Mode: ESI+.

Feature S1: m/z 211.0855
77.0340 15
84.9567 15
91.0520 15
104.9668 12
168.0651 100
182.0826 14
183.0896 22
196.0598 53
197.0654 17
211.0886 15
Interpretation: Best ion formula, uncertain: C13H11N2O+. Some main peaks are unassigned, so the spectrum may be mixed. Observed at 124 s.

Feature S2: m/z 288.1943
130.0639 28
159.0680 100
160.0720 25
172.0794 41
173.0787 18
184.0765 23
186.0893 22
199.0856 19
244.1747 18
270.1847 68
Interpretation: Best ion formula, uncertain: C18H26NO2+. Some main peaks are unassigned, so the spectrum may be mixed. Observed at 314 s.

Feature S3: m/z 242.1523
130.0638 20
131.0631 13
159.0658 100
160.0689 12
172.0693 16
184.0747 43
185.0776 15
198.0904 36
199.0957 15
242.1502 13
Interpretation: No annotation. Observed at 317 s.

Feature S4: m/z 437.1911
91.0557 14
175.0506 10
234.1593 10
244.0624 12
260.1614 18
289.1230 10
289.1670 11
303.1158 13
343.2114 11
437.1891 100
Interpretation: Best ion formula, uncertain: C24H30NaO6+. A better scan would help confirm this. Observed at 369 s.

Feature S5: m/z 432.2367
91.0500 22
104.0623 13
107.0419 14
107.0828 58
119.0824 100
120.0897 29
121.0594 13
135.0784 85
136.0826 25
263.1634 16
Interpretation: Best ion formula, uncertain: C24H34NO6+. A better scan would help confirm this. Some main peaks are unassigned, so the spectrum may be mixed. Observed at 370 s.

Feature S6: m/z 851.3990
136.0804 6
178.9327 5
253.1039 5 C11H18NaO5+
437.1933 100
437.8996 5
438.1950 28
439.2034 13
662.8143 5
664.9244 6
674.7350 5
Interpretation: Best ion formula, uncertain: C48H60NaO12+. A better scan would help confirm this. Observed at 371 s.

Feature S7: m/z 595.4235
109.9011 4
170.0555 4
238.7903 3
283.2839 5
296.1985 19 C20H26NO+
297.1964 5 C19H25N2O+
298.2152 100 C20H28NO+
298.2599 8
299.2174 38
346.2045 3
Interpretation: Best ion formula, uncertain: C40H55N2O2+. A better scan would help confirm this. Observed at 393 s.

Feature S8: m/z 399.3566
121.0966 8 C4H13N2O2+
134.1026 8
141.0573 10
154.0523 8
172.1342 9 C9H18NO2+
225.8122 9
296.2922 100 C19H38NO+
297.2905 22 C18H37N2O+
371.3249 10 C21H43N2O3+ loss of C2H4
380.3228 8
Interpretation: C23H47N2O3+; most likely C23H46N2O3 as [M+H]+. No structure assigned. Likely class: Carboxylic acids and derivatives. Observed at 405 s.
Ranked candidates for C23H46N2O3 [M+H]+: pendecamaine, CCCCCCCCCCCCCCCC(=O)NCCC[N+](C)(C)CC(=O)[O-] 50%; none of these 50%

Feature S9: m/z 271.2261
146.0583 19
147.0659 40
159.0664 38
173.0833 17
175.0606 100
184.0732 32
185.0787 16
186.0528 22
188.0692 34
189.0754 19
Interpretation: Not annotated. Observed at 424 s.

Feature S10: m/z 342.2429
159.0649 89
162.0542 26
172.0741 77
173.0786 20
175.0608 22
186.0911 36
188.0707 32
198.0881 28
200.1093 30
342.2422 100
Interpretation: Ion formula C22H32NO2+; adduct and structure open. Some main peaks are unassigned, so the spectrum may be mixed. Observed at 438 s.

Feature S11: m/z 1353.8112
172.1431 16
189.1476 24 C10H21O3+
197.1556 26
239.0874 21
257.1018 31 C12H17O6+
293.1233 33 C12H21O8+
294.1329 17
385.2932 100 C22H41O5+
386.3030 32
531.3557 16
Interpretation: Best ion formula, uncertain: C68H121O26+. This ion alone may not settle the call. Observed at 445 s.

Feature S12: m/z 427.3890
108.0546 7
120.0885 7
123.0782 7
149.1312 6 C11H17+
170.1520 6
213.1570 7
324.3240 100 C21H42NO+
324.3876 6
325.3309 33
326.3406 13 C21H44NO+
Interpretation: Best ion formula, uncertain: C25H51N2O3+. A better scan would help confirm this. Observed at 453 s.
Ranked candidates for C25H50N2O3 [M+H]+: carboxymethyl-dimethyl-[3-(octadecanoylamino)propyl]azanium, CCCCCCCCCCCCCCCCCC(=O)NCCC[N+](C)(C)CC(=O)[O-] 24%; CC(C)CCCCCCCCCCCCCCC(=O)NCCC[N+](C)(C)CC(=O)[O-] 4%; none of these 72%

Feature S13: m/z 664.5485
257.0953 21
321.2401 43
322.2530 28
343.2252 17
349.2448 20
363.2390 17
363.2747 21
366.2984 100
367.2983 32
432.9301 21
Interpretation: Best ion formula, uncertain: C40H74NO6+. Observed at 469 s.

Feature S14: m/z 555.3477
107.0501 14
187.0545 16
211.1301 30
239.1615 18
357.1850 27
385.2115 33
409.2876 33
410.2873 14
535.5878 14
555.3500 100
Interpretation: Ion formula C28H52NaO9+; adduct and structure open. A better scan would help confirm this. Observed at 493 s.

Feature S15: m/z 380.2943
159.0663 28
160.0690 12
172.0749 69 C11H10NO+
173.0815 8
186.0899 13 C12H12NO+
214.1195 7
228.1359 10
270.1851 7 C18H24NO+
310.2112 7
380.2942 100
Interpretation: Best ion formula, uncertain: C26H38NO+. Observed at 497 s.
Ranked candidates for C26H37NO [M+H]+: 1-prop-2-enyl-2-[(E)-tetradec-1-enyl]quinolin-4-one, C=CCn1c(C=CCCCCCCCCCCCC)cc(=O)c2ccccc21 7%; CCCCCCC=CCC=CCCCCCc1cc(=O)c2ccccc2n1C (in silico) 5%; none of these 88%

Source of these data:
Sample origin: Pseudomonas aeruginosa
MS platform: maXis
Study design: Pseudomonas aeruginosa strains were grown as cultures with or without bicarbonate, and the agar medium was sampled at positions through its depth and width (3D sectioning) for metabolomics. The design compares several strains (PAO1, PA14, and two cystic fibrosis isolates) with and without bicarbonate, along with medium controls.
Treatment: no bicarbonate (control)
Strain: PA14
Project: Bicarbonate and Pseudomonas 3D
Tags: 3D Microbial culture
